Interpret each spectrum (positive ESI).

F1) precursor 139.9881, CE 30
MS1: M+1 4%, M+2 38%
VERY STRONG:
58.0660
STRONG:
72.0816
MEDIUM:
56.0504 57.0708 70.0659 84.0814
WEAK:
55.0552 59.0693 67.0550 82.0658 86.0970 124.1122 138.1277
Not annotated. Retention 594 s.

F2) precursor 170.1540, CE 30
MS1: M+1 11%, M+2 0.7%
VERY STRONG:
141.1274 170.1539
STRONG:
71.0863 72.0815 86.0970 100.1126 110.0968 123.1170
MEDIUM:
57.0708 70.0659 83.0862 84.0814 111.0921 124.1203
C10H20NO+; most likely C10H19NO as [M+H]+. No structure assigned. (p = 0.84). Retention 678 s.
Peak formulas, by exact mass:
  170.1539: C10H20NO+ precursor
  141.1274: C9H17O+ loss of CH3N
  123.1170: C9H15+ loss of CH5NO
  110.0968: C7H12N+ loss of C3H8O
  100.1126: C6H14N+ loss of C4H6O
  86.0970: C5H12N+ loss of C5H8O
  84.0814: C5H10N+ loss of C5H10O
  83.0862: C6H11+ loss of C4H9NO
  72.0815: C4H10N+ loss of C6H10O
  71.0863: C5H11+ loss of C5H9NO
  70.0659: C4H8N+ loss of C6H12O
  57.0708: C4H9+ loss of C6H11NO

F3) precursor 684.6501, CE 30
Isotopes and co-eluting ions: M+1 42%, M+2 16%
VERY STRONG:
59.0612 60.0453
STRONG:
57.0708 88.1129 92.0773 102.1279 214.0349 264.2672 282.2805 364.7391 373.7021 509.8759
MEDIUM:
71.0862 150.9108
Ion formula probably C42H86NO5+. Much of the strong signal is not assigned to this ion. Retention 652 s.

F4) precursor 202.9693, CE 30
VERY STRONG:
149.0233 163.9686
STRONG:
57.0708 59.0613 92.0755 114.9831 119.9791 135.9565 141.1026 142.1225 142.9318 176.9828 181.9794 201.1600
No annotation. The spectrum may be mixed. Retention 674 s.

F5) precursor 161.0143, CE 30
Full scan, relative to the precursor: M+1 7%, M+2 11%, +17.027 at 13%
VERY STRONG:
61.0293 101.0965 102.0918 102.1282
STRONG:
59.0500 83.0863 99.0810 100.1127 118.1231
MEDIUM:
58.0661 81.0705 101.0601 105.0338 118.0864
Unassigned. Retention 662 s.

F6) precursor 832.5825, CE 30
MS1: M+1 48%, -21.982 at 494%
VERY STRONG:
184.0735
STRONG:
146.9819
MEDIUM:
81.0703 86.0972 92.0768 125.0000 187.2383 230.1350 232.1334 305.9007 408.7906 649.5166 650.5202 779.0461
C48H83NO8P+; most likely C48H82NO8P as [M+H]+. No structure assigned. Likely class: Glycerophospholipids. A better scan would help confirm this. (p = 0.92). Retention 592 s.
Peak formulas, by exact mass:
  232.1334: C14H18NO2+
  184.0735: C5H15NO4P+
  125.0000: C2H6O4P+
  86.0972: C5H12N+
  81.0703: C6H9+

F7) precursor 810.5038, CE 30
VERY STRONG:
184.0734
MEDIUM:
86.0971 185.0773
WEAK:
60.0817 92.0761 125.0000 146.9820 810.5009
Ion formula probably C45H74NNaO8P+. The call may need more than this one scan. (p = 0.51) The spectrum may be mixed. Retention 585 s.
Peak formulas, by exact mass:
  810.5009: C45H74NNaO8P+ precursor
  86.0971: C5H12N+

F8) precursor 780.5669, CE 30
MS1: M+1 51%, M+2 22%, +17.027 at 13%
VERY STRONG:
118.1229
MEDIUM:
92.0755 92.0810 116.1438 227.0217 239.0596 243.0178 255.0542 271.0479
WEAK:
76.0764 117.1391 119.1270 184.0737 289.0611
By mass alone: 118.1229 C6H16NO+, 116.1438 C7H18N+. Retention 623 s.

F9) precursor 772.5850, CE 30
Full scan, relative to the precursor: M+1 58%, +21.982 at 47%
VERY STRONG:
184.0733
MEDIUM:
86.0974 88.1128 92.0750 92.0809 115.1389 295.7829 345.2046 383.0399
Ion formula probably C43H83NO8P+. Likely class: Glycerophospholipids. (p = 0.88). Retention 589 s.
Peak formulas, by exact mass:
  345.2046: C14H34O7P+
  184.0733: C5H15NO4P+
  88.1128: C5H14N+
  86.0974: C5H12N+

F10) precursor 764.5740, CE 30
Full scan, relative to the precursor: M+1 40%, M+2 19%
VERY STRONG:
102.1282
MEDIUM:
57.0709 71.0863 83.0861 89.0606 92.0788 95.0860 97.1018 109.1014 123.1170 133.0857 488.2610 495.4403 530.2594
By mass alone: 123.1170 C9H15+, 109.1014 C8H13+, 102.1282 C6H16N+, 97.1018 C7H13+, 95.0860 C7H11+, 89.0606 C4H9O2+, 83.0861 C6H11+, 71.0863 C5H11+. Retention 687 s.

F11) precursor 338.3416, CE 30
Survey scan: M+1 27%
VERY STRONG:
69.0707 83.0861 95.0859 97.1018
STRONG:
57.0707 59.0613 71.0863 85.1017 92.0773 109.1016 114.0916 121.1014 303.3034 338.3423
Probably FA 22:1 amide, C22H43NO, as [M+H]+. (p = 0.83). Retention 620 s.
Peak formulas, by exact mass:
  338.3423: C22H44NO+ precursor
  121.1014: C9H13+
  114.0916: C6H12NO+
  109.1016: C8H13+
  97.1018: C7H13+
  95.0859: C7H11+
  85.1017: C6H13+
  83.0861: C6H11+
  71.0863: C5H11+
  69.0707: C5H9+
  57.0707: C4H9+

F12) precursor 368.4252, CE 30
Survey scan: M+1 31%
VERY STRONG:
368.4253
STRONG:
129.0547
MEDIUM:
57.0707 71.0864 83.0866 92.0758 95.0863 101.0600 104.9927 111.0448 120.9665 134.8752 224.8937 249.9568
Ion formula probably C25H54N+. A better scan would help confirm this. Retention 566 s.

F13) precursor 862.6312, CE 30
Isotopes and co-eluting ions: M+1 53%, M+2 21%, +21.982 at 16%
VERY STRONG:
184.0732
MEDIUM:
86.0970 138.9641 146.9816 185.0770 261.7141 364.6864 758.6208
C50H89NO8P+; most likely C50H88NO8P as [M+H]+. No structure assigned. (p = 0.89). Retention 605 s.
Peak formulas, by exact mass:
  184.0732: C5H15NO4P+
  86.0970: C5H12N+

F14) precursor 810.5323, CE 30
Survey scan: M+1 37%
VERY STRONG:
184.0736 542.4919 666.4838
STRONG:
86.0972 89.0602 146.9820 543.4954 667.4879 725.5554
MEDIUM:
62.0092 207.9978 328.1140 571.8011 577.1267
By mass alone: 89.0602 C4H9O2+, 86.0972 C5H12N+. Possible markers: 89.0602 (polyethylene glycol unit). Retention 569 s.

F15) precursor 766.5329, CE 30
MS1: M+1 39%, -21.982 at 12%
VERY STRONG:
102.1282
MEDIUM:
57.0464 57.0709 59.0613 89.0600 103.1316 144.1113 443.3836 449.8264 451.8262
By mass alone: 102.1282 C6H16N+, 89.0600 C4H9O2+. Retention 650 s.

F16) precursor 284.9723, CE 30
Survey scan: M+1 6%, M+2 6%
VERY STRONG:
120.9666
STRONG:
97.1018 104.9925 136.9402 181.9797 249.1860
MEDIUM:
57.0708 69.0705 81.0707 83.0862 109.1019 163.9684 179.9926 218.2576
By mass alone: 83.0862 C6H11+, 81.0707 C6H9+, 69.0705 C5H9+. Retention 597 s.

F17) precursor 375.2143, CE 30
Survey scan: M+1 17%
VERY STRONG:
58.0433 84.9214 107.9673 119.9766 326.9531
The ion is C17H36KO6+. Another ion of the same compound would help confirm this. Much of the strong signal is not assigned to this ion. Retention 621 s.

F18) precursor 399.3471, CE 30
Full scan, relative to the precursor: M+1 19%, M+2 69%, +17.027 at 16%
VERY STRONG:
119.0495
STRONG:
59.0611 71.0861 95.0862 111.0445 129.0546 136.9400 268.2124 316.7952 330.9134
C24H47O4+; most likely C24H46O4 as [M+H]+. No structure assigned. (p = 0.74). Retention 647 s.
Ranked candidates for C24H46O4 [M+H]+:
  Dilauroyl peroxide, CCCCCCCCCCCC(=O)OOC(=O)CCCCCCCCCCC 44%
  bis(7-methyloctyl) hexanedioate, CC(C)CCCCCCOC(=O)CCCCC(=O)OCCCCCCC(C)C 7%
  6-octadecoxy-6-oxohexanoic acid, CCCCCCCCCCCCCCCCCCOC(=O)CCCCC(=O)O 4%
  not listed 45%
Peak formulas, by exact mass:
  129.0546: C6H9O3+
  119.0495: C8H7O+
  111.0445: C6H7O2+
  95.0862: C7H11+
  71.0861: C5H11+

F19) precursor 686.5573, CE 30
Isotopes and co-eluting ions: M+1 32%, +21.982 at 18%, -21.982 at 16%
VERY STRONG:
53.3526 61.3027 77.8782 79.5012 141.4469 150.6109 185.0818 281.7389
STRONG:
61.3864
Ion formula probably C39H76NO8+. Much of the strong signal is not assigned to this ion. Retention 575 s.

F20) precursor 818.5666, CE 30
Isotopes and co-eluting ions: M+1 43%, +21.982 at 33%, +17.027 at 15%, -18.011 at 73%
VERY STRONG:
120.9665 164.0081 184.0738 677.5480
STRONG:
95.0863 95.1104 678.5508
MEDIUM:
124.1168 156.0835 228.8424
The ion is C45H82NNaO8P+. Likely class: Glycerophospholipids. A better scan would help confirm this. (p = 0.95). Retention 615 s.
Peak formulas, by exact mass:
  164.0081: C2H8NNaO4P+
  95.0863: C7H11+

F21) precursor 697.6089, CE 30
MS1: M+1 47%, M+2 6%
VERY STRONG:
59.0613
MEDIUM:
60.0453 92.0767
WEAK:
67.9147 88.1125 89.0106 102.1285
Ion formula probably C41H81N2O6+. Another ion of the same compound would help confirm this. (p = 0.83). Retention 657 s.
Peak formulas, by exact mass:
  88.1125: C5H14N+
  60.0453: C2H6NO+
  59.0613: C2H7N2+

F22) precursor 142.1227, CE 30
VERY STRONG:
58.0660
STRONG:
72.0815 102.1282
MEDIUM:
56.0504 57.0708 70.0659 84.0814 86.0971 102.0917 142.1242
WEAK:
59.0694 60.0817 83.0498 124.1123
C8H16NO+; most likely C8H15NO as [M+H]+. No structure assigned. (p = 0.80) The spectrum may be mixed. Retention 589 s.
Peak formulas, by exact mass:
  142.1242: C8H16NO+ precursor
  102.0917: C5H12NO+ loss of C3H4
  86.0971: C5H12N+ loss of C3H4O
  84.0814: C5H10N+ loss of C3H6O
  72.0815: C4H10N+ loss of C4H6O
  70.0659: C4H8N+ loss of C4H8O
  58.0660: C3H8N+ loss of C5H8O
  57.0708: C4H9+ loss of C4H7NO
  56.0504: C3H6N+ loss of C5H10O

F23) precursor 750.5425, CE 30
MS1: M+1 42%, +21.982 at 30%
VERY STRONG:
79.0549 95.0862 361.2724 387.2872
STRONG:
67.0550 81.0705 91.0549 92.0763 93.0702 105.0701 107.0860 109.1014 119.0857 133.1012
The ion is C43H77NO7P+. (p = 0.94). Retention 596 s.
Peak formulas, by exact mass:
  133.1012: C10H13+
  119.0857: C9H11+
  109.1014: C8H13+
  107.0860: C8H11+
  105.0701: C8H9+
  95.0862: C7H11+
  93.0702: C7H9+
  91.0549: C7H7+
  81.0705: C6H9+
  79.0549: C6H7+
  67.0550: C5H7+

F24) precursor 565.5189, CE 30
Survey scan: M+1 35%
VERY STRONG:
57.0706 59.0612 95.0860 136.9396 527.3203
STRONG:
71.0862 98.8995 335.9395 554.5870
Ion formula probably C36H69O4+. Much of the strong signal is not assigned to this ion. Retention 643 s.

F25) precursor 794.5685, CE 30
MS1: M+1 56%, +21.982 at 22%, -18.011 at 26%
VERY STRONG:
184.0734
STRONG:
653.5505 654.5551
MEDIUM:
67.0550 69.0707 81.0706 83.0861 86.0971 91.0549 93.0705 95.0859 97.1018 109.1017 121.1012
Ion formula probably C45H81NO8P+. (p = 0.84). Retention 599 s.
Peak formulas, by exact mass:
  184.0734: C5H15NO4P+
  121.1012: C9H13+
  109.1017: C8H13+
  97.1018: C7H13+
  95.0859: C7H11+
  93.0705: C7H9+
  91.0549: C7H7+
  86.0971: C5H12N+
  83.0861: C6H11+
  81.0706: C6H9+
  69.0707: C5H9+
  67.0550: C5H7+

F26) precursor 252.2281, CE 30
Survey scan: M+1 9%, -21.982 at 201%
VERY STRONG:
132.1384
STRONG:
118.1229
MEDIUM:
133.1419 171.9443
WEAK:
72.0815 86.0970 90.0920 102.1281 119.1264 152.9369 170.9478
By mass alone: 132.1384 C7H18NO+, 118.1229 C6H16NO+. Retention 678 s.

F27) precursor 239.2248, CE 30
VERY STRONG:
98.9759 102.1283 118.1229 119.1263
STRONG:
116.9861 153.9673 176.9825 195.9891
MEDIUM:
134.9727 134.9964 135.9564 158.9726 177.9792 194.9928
By mass alone: 102.1283 C6H16N+. The spectrum may be mixed. Retention 603 s.

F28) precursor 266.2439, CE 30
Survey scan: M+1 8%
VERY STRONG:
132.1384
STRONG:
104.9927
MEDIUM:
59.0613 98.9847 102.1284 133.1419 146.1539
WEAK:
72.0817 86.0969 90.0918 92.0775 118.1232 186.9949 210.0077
By mass alone: 132.1384 C7H18NO+, 102.1284 C6H16N+. Retention 610 s.

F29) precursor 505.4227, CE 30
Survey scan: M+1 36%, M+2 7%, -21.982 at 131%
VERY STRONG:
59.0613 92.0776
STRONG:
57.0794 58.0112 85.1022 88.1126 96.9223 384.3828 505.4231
The ion is C30H58NaO4+. Another ion of the same compound would help confirm this. Much of the strong signal is not assigned to this ion. Retention 601 s.

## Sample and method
Species: Homo sapiens
Instrument: Thermo Q Exactive Orbitrap
Sample metadata: strain: mobilized peripheral blood CD34+ cells; material: cultured cells; group: mPB-CD34+; chromatography: Reversed phase; ACQUITY UPLC HSS T3 (150 x 2.1mm,1.8um)
Dataset: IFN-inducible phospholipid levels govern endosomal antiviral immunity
